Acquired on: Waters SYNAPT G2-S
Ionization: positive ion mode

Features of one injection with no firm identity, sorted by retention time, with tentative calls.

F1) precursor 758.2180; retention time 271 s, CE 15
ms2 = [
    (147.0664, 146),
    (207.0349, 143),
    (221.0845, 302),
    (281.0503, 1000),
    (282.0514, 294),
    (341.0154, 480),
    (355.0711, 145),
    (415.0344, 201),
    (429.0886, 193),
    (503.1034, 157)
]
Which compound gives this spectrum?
Fragments with one fitting formula: 147.0664 C7H7N4+.

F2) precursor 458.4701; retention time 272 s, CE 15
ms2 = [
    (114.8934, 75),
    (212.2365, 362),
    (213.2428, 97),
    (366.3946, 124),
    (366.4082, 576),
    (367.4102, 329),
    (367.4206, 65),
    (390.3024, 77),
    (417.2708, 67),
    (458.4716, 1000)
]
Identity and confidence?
Ion formula probably C32H60N+. A better scan would help confirm this.

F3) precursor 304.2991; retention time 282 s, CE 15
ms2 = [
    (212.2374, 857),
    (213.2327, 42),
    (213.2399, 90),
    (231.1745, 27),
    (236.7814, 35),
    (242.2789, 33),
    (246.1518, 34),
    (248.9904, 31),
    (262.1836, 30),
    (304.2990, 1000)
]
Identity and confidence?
Tentatively Benzododecinium, CCCCCCCCCCCC[N+](C)(C)Cc1ccccc1 or a related isomer (C21H38N, [M]+). Class: Benzene and substituted derivatives.
Possible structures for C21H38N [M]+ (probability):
Benzododecinium, CCCCCCCCCCCC[N+](C)(C)Cc1ccccc1: 0.34
other: 0.66
Peak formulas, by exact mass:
212.2374 C14H30N+
304.2990 precursor

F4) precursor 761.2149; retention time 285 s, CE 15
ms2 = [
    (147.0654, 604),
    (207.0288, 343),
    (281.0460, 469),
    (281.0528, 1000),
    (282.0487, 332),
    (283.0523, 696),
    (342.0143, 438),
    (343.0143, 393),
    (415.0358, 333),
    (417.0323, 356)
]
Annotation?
Likely siloxane background ion. A better scan would help confirm this. The spectrum may be mixed.

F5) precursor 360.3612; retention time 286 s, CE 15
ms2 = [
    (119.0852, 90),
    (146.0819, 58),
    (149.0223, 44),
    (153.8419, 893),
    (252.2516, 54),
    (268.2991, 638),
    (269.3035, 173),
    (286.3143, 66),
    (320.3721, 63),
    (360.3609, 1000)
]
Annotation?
Composition C25H46N+; not identified further. A better scan would help confirm this.

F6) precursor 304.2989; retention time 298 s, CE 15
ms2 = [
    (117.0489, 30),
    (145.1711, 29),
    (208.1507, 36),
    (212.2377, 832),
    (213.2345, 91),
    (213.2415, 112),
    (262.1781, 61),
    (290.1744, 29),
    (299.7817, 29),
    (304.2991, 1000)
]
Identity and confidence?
Tentatively Benzododecinium, CCCCCCCCCCCC[N+](C)(C)Cc1ccccc1 or a related isomer (C21H38N, [M]+). Class: Benzene and substituted derivatives. A better scan would help confirm this.
Possible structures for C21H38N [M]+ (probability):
Benzododecinium, CCCCCCCCCCCC[N+](C)(C)Cc1ccccc1: 0.52
benzyl-decyl-diethylazanium, CCCCCCCCCC[N+](CC)(CC)Cc1ccccc1: 0.03
other: 0.45
Peak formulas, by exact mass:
212.2377 C14H30N+
304.2991 precursor

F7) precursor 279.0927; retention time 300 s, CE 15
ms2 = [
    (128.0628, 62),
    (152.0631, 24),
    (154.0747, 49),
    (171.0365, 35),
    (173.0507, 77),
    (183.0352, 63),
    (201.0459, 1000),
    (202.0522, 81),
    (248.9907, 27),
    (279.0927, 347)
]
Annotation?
Tentatively Triphenylphosphine oxide, O=P(c1ccccc1)(c1ccccc1)c1ccccc1 (C18H15OP, [M+H]+). Class: Benzene and substituted derivatives. A better scan would help confirm this.
Possible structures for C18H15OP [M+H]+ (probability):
Triphenylphosphine oxide, O=P(c1ccccc1)(c1ccccc1)c1ccccc1: 0.70
other: 0.30
Peak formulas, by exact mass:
201.0459 C12H10OP+
279.0927 precursor

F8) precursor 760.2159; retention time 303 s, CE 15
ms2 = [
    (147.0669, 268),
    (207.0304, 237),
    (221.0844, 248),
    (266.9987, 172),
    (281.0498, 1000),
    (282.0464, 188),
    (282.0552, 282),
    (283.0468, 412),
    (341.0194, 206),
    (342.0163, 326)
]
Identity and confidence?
Likely siloxane background ion.

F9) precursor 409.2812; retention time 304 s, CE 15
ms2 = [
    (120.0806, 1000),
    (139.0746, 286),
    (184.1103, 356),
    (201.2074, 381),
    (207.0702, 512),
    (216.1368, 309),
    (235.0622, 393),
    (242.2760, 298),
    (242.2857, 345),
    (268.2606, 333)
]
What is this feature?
Fragments with one fitting formula: 120.0806 C8H10N+. Commonly read as 120.0806 (phenylalanine immonium), though other structures fit. The spectrum may be mixed.

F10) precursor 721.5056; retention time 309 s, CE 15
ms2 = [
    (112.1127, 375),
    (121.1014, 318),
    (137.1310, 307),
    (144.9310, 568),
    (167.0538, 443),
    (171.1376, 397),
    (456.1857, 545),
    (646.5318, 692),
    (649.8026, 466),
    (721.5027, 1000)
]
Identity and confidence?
Fragments with one fitting formula: 171.1376 C10H19O2+, 121.1014 C9H13+.

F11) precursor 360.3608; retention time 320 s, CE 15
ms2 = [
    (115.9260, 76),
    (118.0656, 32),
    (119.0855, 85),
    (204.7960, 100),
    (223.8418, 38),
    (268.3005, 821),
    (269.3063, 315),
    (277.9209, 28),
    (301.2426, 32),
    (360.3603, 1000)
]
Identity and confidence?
Composition C25H46N+; not identified further. A better scan would help confirm this.

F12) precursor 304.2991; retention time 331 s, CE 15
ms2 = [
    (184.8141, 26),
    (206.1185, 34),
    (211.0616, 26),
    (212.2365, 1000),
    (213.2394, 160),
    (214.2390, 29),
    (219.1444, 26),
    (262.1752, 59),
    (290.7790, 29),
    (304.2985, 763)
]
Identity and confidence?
Tentatively Benzododecinium, CCCCCCCCCCCC[N+](C)(C)Cc1ccccc1 or a related isomer (C21H38N, [M]+). Class: Benzene and substituted derivatives.
Possible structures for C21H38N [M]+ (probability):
Benzododecinium, CCCCCCCCCCCC[N+](C)(C)Cc1ccccc1: 0.34
other: 0.66
Peak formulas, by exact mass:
212.2365 C14H30N+
304.2985 precursor

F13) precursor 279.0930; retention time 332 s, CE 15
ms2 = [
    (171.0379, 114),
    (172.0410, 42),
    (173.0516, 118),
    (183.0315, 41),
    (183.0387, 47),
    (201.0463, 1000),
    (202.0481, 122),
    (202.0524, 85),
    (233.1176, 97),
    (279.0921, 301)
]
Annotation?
Tentatively Triphenylphosphine oxide, O=P(c1ccccc1)(c1ccccc1)c1ccccc1 (C18H15OP, [M+H]+). Class: Benzene and substituted derivatives. A better scan would help confirm this.
Possible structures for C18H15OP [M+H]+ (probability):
Triphenylphosphine oxide, O=P(c1ccccc1)(c1ccccc1)c1ccccc1: 0.70
other: 0.30
Peak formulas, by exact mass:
201.0463 C12H10OP+
279.0921 precursor

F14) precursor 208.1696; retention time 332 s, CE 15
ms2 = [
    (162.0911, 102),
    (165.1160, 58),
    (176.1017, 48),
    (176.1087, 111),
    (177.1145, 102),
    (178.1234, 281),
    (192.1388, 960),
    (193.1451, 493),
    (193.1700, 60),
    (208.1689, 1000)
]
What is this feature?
Likely formula C13H21NO ([M+H]+, ion C13H22NO+). A better scan would help confirm this.
Peak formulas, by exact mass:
192.1388 C12H18NO+
193.1451 C12H19NO+•
208.1689 precursor

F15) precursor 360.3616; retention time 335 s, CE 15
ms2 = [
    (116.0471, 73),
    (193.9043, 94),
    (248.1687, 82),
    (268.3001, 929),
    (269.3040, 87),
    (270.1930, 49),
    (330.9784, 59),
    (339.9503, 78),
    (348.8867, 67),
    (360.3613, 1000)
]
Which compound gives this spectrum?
Tentatively Cetalkonium, CCCCCCCCCCCCCCCC[N+](C)(C)Cc1ccccc1 or a related isomer (C25H46N, [M]+). Class: Benzene and substituted derivatives.
Possible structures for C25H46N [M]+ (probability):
Cetalkonium, CCCCCCCCCCCCCCCC[N+](C)(C)Cc1ccccc1: 0.57
other: 0.43
Peak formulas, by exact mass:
268.3001 C18H38N+
360.3613 precursor

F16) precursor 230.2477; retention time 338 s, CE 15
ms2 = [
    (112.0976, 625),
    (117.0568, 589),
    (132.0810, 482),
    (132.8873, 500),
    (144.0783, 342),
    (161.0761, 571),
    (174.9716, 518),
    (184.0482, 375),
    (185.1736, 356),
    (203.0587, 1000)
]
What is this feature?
Ion formula probably C14H32NO+. A better scan would help confirm this. Some main peaks are unassigned, so the spectrum may be mixed.

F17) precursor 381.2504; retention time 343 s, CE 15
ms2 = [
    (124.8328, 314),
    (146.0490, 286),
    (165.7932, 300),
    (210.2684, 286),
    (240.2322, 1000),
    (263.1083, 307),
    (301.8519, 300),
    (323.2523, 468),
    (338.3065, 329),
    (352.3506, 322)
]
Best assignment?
Neutral losses: C2H8NO4P to 240.2322.

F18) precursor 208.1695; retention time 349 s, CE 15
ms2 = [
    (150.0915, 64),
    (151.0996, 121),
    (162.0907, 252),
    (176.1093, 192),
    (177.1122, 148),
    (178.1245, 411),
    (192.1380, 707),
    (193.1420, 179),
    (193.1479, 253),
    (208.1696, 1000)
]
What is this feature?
Ion formula probably C13H22NO+. A better scan would help confirm this.

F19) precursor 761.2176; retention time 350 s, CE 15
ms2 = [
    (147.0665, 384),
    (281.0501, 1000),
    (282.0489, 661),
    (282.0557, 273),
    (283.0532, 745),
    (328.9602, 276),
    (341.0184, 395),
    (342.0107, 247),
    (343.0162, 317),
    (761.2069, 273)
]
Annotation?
Likely siloxane background ion. A better scan would help confirm this. The spectrum may be mixed.

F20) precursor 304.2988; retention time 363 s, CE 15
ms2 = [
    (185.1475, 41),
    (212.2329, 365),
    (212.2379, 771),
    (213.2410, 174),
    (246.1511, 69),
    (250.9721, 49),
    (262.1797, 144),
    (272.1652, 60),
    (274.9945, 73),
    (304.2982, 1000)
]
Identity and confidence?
Composition C21H38N+; not identified further. A better scan would help confirm this.
Possible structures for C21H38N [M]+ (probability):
Benzododecinium, CCCCCCCCCCCC[N+](C)(C)Cc1ccccc1: 0.24
other: 0.76
Peak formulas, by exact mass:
212.2379 C14H30N+
304.2982 precursor

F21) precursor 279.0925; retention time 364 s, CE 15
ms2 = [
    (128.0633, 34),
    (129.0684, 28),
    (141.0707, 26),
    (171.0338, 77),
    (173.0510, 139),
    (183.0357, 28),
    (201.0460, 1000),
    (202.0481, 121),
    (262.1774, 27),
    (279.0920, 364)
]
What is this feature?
Tentatively Triphenylphosphine oxide, O=P(c1ccccc1)(c1ccccc1)c1ccccc1 (C18H15OP, [M+H]+). Class: Benzene and substituted derivatives. A better scan would help confirm this.
Possible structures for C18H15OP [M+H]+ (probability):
Triphenylphosphine oxide, O=P(c1ccccc1)(c1ccccc1)c1ccccc1: 0.70
other: 0.30
Peak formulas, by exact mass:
201.0460 C12H10OP+
279.0920 precursor

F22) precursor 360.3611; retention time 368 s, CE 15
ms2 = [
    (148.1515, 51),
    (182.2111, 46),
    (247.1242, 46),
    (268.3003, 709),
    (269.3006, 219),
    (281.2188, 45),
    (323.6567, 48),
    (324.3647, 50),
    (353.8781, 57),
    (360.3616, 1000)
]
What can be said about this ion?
Tentatively Cetalkonium, CCCCCCCCCCCCCCCC[N+](C)(C)Cc1ccccc1 or a related isomer (C25H46N, [M]+). Class: Benzene and substituted derivatives. A better scan would help confirm this.
Possible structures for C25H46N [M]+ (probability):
Cetalkonium, CCCCCCCCCCCCCCCC[N+](C)(C)Cc1ccccc1: 0.54
benzyl-diethyl-tetradecylazanium, CCCCCCCCCCCCCC[N+](CC)(CC)Cc1ccccc1: 0.03
other: 0.43
Peak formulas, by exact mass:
268.3003 C18H38N+
360.3616 precursor

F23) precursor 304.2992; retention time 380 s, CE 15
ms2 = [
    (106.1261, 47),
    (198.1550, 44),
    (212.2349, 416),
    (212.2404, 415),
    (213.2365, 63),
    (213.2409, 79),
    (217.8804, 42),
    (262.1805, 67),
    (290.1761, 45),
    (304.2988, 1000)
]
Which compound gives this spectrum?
Composition C21H38N+; not identified further.

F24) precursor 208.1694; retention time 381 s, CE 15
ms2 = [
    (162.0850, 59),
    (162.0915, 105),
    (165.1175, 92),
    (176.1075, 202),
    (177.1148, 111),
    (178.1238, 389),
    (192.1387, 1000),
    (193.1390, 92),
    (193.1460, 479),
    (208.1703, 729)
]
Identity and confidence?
Ion formula probably C13H22NO+. A better scan would help confirm this.
Peak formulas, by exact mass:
192.1387 C12H18NO+
193.1460 C12H19NO+•
208.1703 precursor

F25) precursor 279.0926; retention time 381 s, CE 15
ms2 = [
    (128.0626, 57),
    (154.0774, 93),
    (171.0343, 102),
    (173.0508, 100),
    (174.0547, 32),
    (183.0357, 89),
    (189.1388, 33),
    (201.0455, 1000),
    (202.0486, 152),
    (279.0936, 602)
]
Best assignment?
Tentatively Triphenylphosphine oxide, O=P(c1ccccc1)(c1ccccc1)c1ccccc1 (C18H15OP, [M+H]+). Class: Benzene and substituted derivatives. A better scan would help confirm this.
Possible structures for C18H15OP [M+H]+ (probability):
Triphenylphosphine oxide, O=P(c1ccccc1)(c1ccccc1)c1ccccc1: 0.54
other: 0.46
Peak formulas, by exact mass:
201.0455 C12H10OP+
279.0936 precursor

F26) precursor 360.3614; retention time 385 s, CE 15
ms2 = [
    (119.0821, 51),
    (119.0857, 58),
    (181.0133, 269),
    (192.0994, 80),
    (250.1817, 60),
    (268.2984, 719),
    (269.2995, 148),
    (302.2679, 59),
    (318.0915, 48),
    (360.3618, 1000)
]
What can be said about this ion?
Ion formula probably C25H46N+.

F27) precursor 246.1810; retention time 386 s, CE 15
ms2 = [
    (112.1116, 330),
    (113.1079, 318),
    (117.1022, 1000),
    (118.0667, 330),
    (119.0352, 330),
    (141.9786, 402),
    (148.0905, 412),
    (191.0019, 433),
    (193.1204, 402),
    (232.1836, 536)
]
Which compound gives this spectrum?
Fragments with one fitting formula: 117.1022 C5H13N2O+, 112.1116 C7H14N+.

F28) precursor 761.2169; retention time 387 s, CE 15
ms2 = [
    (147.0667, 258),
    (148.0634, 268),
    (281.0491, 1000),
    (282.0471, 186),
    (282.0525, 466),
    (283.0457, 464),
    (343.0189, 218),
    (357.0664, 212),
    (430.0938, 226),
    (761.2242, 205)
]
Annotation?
Likely siloxane background ion. The spectrum may be mixed.

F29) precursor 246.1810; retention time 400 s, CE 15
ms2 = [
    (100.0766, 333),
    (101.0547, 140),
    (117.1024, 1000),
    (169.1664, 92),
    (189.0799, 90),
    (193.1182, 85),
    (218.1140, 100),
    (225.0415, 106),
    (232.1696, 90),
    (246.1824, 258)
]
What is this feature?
Fragments with one fitting formula: 117.1024 C5H13N2O+.

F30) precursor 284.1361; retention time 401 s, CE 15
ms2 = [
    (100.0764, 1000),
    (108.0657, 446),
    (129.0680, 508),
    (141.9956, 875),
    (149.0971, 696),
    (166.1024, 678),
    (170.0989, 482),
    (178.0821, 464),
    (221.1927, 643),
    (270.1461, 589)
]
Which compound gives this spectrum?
Fragments with one fitting formula: 108.0657 C3H10NO3+.
